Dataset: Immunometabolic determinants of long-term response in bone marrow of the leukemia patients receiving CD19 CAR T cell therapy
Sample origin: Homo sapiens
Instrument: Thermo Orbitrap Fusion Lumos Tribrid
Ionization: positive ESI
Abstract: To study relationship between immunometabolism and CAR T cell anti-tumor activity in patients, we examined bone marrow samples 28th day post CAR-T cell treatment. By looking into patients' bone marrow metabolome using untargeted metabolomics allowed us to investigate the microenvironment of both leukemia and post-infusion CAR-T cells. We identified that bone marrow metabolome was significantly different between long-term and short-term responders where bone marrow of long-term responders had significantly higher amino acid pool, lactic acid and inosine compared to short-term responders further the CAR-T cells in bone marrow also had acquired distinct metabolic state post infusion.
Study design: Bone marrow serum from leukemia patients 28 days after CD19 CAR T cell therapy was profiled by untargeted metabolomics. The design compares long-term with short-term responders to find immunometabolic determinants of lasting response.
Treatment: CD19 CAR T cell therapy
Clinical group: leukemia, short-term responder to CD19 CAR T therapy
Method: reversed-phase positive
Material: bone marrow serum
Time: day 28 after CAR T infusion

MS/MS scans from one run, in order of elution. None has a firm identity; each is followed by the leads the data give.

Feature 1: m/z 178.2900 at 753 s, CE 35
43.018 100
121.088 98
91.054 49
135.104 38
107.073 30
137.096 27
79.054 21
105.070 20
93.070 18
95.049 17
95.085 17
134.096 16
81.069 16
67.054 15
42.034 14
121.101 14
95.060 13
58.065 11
Formula: undetermined. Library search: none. The spectrum may be mixed.

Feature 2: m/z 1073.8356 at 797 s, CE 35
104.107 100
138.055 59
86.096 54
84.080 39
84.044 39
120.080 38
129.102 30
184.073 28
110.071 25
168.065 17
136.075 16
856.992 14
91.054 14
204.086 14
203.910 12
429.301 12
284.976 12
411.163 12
Small ions: 168.065 C8H10NO3+, 138.055 C7H8NO2+, 136.075 C8H10NO+, 129.102 C6H13N2O+, 120.080 C8H10N+, 110.071 C5H8N3+, 104.107 C5H14NO+, 91.054 C7H7+, 86.096 C5H12N+, 84.080 C5H10N+, 84.044 C4H6NO+. Often a marker: 136.075 (tyrosine immonium), 120.080 (phenylalanine immonium), 110.071 (histidine immonium); isomers are possible. Formula: undetermined. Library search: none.

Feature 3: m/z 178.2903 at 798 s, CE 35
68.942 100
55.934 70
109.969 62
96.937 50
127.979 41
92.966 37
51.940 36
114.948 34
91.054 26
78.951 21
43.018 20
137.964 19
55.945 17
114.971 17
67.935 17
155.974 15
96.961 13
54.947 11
Formula: undetermined. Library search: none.

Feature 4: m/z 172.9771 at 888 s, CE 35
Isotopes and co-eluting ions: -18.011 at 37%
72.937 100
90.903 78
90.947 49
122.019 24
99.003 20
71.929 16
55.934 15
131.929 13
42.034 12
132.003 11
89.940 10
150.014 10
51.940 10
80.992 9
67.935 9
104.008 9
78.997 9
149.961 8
Reads as inorganic or metal-containing ion.

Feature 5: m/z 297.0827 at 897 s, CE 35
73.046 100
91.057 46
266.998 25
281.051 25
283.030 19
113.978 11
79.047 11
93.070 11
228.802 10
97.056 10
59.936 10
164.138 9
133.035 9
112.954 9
Reads as siloxane background ion. This scan alone may not settle the call.
